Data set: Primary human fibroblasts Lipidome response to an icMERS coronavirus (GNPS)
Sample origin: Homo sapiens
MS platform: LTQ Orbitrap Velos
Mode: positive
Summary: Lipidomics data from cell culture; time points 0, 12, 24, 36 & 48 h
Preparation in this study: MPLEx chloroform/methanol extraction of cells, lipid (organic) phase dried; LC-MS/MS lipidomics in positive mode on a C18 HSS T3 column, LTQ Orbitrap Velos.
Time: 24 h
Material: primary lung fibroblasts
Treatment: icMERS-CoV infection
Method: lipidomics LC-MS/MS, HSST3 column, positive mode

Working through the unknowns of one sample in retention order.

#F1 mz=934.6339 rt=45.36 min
<415.1738, 1000> (C23H27O7+); <527.2989, 996> (C31H43O7+); <471.2357, 734> (C27H35O7+); <563.2263, 273>; <619.2874, 236>
<731.4156, 232>; <675.3484, 203>; <219.1739, 178> (C15H23O+); <583.3643, 140> (C35H51O7+); <639.4294, 107>
<581.2344, 92> (C32H37O10+); <184.0729, 74>; <410.9589, 67>; <508.6593, 56>; <822.8292, 55>
<630.7544, 52>; <233.8297, 51>; <351.9729, 50>; <541.1442, 50>; <620.4288, 50> (C39H58NO5+)
<212.1766, 49>; <359.7302, 49>; <804.5229, 49>; <519.0380, 48>; <847.5446, 48>
<116.9697, 45>; <293.1960, 45> (C14H29O6+); <259.1282, 43>
Annotation?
Tentatively CC(C)(C)c1cc(CCC(=O)OCC(CO)(COC(=O)CCc2cc(C(C)(C)C)c(O)c(C(C)(C)C)c2)COC(=O)CCc2cc(C(C)(C)C)c(O)c(C(C)(C)C)c2)cc(C(C)(C)C)c1O or a related isomer (C56H84O10, [M+NH4]+). Confidence 0.51.
Possible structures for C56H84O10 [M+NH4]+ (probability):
  0.40 CC(C)(C)c1cc(CCC(=O)OCC(CO)(COC(=O)CCc2cc(C(C)(C)C)c(O)c(C(C)(C)C)c2)COC(=O)CCc2cc(C(C)(C)C)c(O)c(C(C)(C)C)c2)cc(C(C)(C)C)c1O
  0.60 none of these

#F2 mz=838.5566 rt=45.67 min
<184.0728, 1000> (C5H15NO4P+); <655.6184, 152>; <207.9970, 133>; <779.6078, 92>; <146.9814, 60>
<255.2327, 52> (C16H31O2+); <653.5428, 51>; <592.8762, 39>; <622.3141, 39>; <106.8890, 37>
<519.8770, 37>; <192.1998, 37>; <120.9657, 36>; <599.7679, 36>; <283.2560, 35>
<158.8792, 34>; <552.8648, 33>; <289.7795, 33>; <800.2186, 33>; <134.1477, 30>
<452.4753, 30>
Best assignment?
Ion formula probably C46H81NO10P+. This ion alone may not settle the call. Confidence 0.54.

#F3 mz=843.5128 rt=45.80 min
<339.2886, 1000>; <120.9658, 672>; <385.2727, 608>; <407.2543, 492>; <505.2310, 194>
<195.0022, 166> (C3H9NaO6P+); <184.0728, 145>; <227.1997, 133> (C14H27O2+); <459.2466, 126>; <219.1736, 109> (C15H23O+)
<95.0854, 96> (C7H11+); <121.1008, 83> (C9H13+); <93.0698, 77> (C7H9+); <91.0541, 67> (C7H7+); <119.0853, 67> (C9H11+)
<135.1163, 57> (C10H15+); <107.0853, 55> (C8H11+); <109.1010, 53> (C8H13+); <199.1685, 52> (C12H23O2+); <361.2707, 51>
<105.0698, 48> (C8H9+); <131.0854, 42> (C10H11+); <425.2654, 42>; <97.1010, 41> (C7H13+); <283.0183, 40> (C6H13NaO9P+)
<265.2518, 39>; <176.9915, 39>; <133.1007, 38>
Identity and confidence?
C46H77NaO10P+; most likely C46H77O10P as [M+Na]+. No structure assigned. Class: Glycerophospholipids. Confidence 0.84.

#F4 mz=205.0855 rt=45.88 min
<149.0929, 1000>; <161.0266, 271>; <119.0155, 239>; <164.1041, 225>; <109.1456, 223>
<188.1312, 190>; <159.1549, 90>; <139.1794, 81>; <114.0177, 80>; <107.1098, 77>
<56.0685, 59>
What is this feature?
Composition C12H13O3+; not identified further. A better scan would help confirm this. Much of the strong signal is not assigned to this ion.

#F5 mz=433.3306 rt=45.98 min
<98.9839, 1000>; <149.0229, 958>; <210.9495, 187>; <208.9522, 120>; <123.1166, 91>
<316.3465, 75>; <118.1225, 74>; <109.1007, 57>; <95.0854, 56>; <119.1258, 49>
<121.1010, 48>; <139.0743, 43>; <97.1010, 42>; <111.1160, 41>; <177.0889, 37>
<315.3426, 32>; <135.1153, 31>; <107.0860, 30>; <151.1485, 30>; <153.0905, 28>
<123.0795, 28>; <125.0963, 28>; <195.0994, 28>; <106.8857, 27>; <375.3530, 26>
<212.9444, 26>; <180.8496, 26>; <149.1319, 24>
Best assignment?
Ion formula probably C27H45O4+.

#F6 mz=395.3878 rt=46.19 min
<109.1009, 1000> (C8H13+); <123.1165, 493> (C9H15+); <339.1943, 438>; <149.1319, 384> (C11H17+); <97.1010, 358> (C7H13+)
<95.0854, 349> (C7H11+); <111.1165, 282> (C8H15+); <121.1008, 274> (C9H13+); <151.1476, 256> (C11H19+); <125.0957, 230> (C8H13O+)
<107.0853, 225> (C8H11+); <137.1320, 199> (C10H17+); <135.1164, 136> (C10H15+); <283.1318, 99>; <125.1320, 94> (C9H17+)
<115.0750, 88> (C6H11O2+); <163.1476, 84> (C12H19+); <191.1786, 83> (C14H23+); <111.0802, 78> (C7H11O+); <127.1115, 70> (C8H15O+)
<139.1111, 65> (C9H15O+); <97.0646, 62> (C6H9O+); <165.1633, 53> (C12H21+); <177.1632, 48> (C13H21+); <296.3300, 46>
<93.0696, 44> (C7H9+); <99.0800, 42> (C6H11O+); <167.1423, 37>
What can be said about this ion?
C26H51O2+; most likely C26H50O2 as [M+H]+. No structure assigned. Confidence 0.76.

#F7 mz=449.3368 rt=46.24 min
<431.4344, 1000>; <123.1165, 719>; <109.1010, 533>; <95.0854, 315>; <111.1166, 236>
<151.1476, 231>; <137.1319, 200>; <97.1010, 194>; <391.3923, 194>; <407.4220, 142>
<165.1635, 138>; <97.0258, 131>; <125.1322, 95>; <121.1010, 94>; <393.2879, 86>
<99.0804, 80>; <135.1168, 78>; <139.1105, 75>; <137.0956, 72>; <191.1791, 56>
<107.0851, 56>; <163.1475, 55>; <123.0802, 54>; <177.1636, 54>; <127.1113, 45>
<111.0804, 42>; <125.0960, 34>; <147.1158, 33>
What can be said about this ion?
Low-mass fragments fit 165.1635 C12H21+, 163.1475 C12H19+, 151.1476 C11H19+, 137.1319 C10H17+, 135.1168 C10H15+, 125.1322 C9H17+, 123.1165 C9H15+, 121.1010 C9H13+, 111.1166 C8H15+, 109.1010 C8H13+, 107.0851 C8H11+, 97.1010 C7H13+, 95.0854 C7H11+.

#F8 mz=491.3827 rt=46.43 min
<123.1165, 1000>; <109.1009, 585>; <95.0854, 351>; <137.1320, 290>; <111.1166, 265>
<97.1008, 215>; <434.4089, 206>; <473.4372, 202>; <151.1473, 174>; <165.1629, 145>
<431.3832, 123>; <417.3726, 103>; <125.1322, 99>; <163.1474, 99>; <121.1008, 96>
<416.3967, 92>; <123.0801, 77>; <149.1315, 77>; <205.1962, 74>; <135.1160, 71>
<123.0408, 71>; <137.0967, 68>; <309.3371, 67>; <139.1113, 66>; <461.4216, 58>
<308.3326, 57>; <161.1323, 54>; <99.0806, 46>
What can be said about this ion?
Candidate ion formulas, none certain: C29H51N2O4+, score 0.53. Assuming C29H51N2O4+: fragments: 417.3726 C28H49O2+, 308.3326 C21H42N+, 205.1962 C15H25+, 165.1629 C12H21+, 163.1474 C12H19+, 161.1323 C12H17+, 151.1473 C11H19+, 149.1315 C11H17+, 139.1113 C9H15O+, 137.1320 C10H17+, 137.0967 C9H13O+, 135.1160 C10H15+, 125.1322 C9H17+, 123.1165 C9H15+, 123.0801 C8H11O+, 123.0408 C2H7N2O4+, 121.1008 C9H13+, 111.1166 C8H15+, 109.1009 C8H13+, 99.0806 C6H11O+, 97.1008 C7H13+, 95.0854 C7H11+.

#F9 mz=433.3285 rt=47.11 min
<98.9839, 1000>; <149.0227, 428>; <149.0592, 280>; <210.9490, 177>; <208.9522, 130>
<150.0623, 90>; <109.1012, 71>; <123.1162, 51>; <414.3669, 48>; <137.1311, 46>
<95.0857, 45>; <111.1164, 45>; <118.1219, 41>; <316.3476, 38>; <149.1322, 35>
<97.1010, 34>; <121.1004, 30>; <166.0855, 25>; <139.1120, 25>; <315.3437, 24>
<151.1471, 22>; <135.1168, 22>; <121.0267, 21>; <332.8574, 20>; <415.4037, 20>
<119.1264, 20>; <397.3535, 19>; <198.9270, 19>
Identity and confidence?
Ion formula probably C27H45O4+. Much of the strong signal is not assigned to this ion.

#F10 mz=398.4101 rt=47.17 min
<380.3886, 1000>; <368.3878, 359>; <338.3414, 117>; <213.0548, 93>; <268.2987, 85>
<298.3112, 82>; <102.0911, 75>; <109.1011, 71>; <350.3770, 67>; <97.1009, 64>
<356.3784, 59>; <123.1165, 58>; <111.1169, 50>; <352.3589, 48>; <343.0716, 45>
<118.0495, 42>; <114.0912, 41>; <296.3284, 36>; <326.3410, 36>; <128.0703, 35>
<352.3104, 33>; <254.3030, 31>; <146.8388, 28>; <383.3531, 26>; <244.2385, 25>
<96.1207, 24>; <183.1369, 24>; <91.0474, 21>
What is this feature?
Low-mass fragments fit 123.1165 C9H15+, 109.1011 C8H13+, 97.1009 C7H13+.

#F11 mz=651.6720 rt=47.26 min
<149.0956, 1000> (C10H13O+); <363.1707, 248>; <121.0645, 196> (C8H9O+); <177.0903, 126>; <307.1083, 60>
<419.2325, 51>; <326.3405, 47> (C21H44NO+); <91.0546, 11>
Which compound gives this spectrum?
Ion formula probably C42H87N2O2+. Confidence 0.80.

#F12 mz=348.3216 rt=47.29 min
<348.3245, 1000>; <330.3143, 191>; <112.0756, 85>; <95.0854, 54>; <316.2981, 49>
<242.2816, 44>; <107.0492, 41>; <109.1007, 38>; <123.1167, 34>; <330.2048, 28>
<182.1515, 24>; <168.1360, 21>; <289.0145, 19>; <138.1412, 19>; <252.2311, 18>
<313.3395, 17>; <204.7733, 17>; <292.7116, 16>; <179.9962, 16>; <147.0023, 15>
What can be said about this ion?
Low-mass fragments fit 123.1167 C9H15+, 109.1007 C8H13+, 95.0854 C7H11+.

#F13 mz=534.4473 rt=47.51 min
<264.2677, 1000> (C18H34N+); <227.1996, 678> (C14H27O2+); <199.1684, 364> (C12H23O2+); <282.2787, 210> (C18H36NO+); <422.1782, 170>
<252.2681, 104> (C17H34N+); <262.2520, 99> (C18H32N+); <123.1165, 91> (C9H15+); <250.2522, 72> (C17H32N+); <296.3274, 70>
<255.2310, 70> (C16H31O2+); <109.1008, 62> (C8H13+); <123.0805, 53> (C8H11O+); <121.1012, 52> (C9H13+); <95.0856, 45> (C7H11+)
<107.0842, 39>; <139.1777, 38>; <144.1412, 35>; <135.0780, 35>; <245.0875, 32>
<115.1418, 30>
Annotation?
Ion formula probably C33H60NO4+. Confidence 0.64.

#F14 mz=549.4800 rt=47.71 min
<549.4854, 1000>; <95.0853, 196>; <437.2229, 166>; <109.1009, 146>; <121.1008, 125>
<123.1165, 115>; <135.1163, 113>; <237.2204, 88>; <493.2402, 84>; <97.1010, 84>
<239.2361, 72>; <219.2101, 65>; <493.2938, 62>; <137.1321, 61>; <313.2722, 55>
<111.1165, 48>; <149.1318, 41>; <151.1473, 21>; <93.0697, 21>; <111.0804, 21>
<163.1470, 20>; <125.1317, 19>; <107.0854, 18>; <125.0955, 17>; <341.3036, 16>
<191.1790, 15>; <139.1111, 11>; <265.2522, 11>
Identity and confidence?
Low-mass fragments fit 149.1318 C11H17+, 137.1321 C10H17+, 135.1163 C10H15+, 125.1317 C9H17+, 123.1165 C9H15+, 121.1008 C9H13+, 111.1165 C8H15+, 109.1009 C8H13+, 107.0854 C8H11+, 97.1010 C7H13+, 95.0853 C7H11+, 93.0697 C7H9+.

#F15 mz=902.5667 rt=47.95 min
<286.9892, 1000>; <227.1995, 308> (C14H27O2+); <184.0726, 268> (C5H15NO4P+); <304.9982, 142>; <647.2552, 70>
<485.2046, 64>; <133.0860, 62>; <317.8998, 43>; <463.2156, 40>; <638.3189, 38>
<164.8726, 37>; <625.2615, 37>; <719.9480, 36>; <680.6620, 36>; <735.6820, 31>
What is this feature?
Ion formula probably C47H85NO13P+. This ion alone may not settle the call. Confidence 0.66.

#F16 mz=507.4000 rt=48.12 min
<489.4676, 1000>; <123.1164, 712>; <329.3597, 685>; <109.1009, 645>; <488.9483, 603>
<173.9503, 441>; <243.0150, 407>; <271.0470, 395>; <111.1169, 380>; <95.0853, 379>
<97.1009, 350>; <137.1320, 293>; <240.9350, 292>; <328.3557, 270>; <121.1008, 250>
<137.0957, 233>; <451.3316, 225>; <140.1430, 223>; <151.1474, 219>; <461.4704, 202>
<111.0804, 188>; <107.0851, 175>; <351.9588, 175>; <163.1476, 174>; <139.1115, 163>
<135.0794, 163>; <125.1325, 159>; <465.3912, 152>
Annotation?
Precursor loses C2H2O to 465.3912. Low-mass fragments fit 163.1476 C12H19+, 140.1430 C9H18N+, 137.1320 C10H17+, 125.1325 C9H17+, 123.1164 C9H15+, 121.1008 C9H13+, 111.1169 C8H15+, 109.1009 C8H13+, 107.0851 C8H11+, 97.1009 C7H13+, 95.0853 C7H11+.

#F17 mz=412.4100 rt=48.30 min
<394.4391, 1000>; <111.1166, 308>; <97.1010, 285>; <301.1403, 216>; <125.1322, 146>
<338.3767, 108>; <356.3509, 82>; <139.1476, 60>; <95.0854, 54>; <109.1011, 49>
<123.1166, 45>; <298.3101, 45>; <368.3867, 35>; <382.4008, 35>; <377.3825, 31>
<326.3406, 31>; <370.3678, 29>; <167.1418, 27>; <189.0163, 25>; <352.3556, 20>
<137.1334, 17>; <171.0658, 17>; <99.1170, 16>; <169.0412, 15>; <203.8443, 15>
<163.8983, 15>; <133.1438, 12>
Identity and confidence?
Low-mass fragments fit 139.1476 C10H19+, 125.1322 C9H17+, 111.1166 C8H15+, 97.1010 C7H13+, 95.0854 C7H11+.

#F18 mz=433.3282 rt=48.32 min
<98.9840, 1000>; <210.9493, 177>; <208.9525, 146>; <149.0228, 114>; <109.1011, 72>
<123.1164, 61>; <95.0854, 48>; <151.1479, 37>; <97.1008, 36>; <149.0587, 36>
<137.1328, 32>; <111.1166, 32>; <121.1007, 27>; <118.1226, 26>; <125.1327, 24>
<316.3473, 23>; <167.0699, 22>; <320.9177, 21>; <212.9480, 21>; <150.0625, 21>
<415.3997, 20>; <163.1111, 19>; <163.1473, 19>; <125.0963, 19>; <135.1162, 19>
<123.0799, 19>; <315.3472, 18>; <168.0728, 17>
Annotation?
Low-mass fragments fit 123.1164 C9H15+, 109.1011 C8H13+.

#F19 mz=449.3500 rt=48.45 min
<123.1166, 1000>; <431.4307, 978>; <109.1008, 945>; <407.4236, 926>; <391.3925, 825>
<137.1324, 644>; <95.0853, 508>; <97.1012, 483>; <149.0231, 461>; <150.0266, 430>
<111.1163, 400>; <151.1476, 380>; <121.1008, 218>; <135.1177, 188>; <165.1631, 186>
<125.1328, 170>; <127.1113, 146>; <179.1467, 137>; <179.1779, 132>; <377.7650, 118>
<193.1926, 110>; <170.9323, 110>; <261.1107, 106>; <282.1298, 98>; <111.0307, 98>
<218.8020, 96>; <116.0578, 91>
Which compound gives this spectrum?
Low-mass fragments fit 151.1476 C11H19+, 137.1324 C10H17+, 135.1177 C10H15+, 125.1328 C9H17+, 123.1166 C9H15+, 121.1008 C9H13+, 111.1163 C8H15+, 109.1008 C8H13+, 97.1012 C7H13+, 95.0853 C7H11+.
